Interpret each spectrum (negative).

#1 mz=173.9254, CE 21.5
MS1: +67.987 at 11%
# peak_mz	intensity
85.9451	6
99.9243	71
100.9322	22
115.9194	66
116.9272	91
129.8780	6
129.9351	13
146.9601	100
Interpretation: Reads as inorganic or metal-containing ion. Elutes at 4.5 min.

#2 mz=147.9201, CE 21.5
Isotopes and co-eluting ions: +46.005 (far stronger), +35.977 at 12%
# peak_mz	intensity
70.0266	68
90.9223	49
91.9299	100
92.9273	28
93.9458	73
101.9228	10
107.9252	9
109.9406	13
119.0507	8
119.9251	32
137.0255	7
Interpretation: Reads as inorganic or metal-containing ion. Elutes at 4.5 min.

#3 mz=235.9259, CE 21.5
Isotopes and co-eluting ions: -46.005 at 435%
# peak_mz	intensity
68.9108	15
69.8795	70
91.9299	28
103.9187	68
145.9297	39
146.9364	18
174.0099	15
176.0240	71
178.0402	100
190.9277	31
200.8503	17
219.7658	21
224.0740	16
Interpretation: Reads as inorganic or metal-containing ion. Elutes at 4.5 min.

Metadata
Sample origin: Solanum lycopersicum
MS platform: Thermo Q Exactive Plus Orbitrap
Sample: treatment: control (no waterlogging); strain: Moneymaker; material: roots; extract: isopropanol/chloroform/methanol lipid extraction; method: C30 reversed phase, negative mode; chromatography: Reversed phase; Thermo Accucore C30 (150 x 2.1mm,2.6um)
Study: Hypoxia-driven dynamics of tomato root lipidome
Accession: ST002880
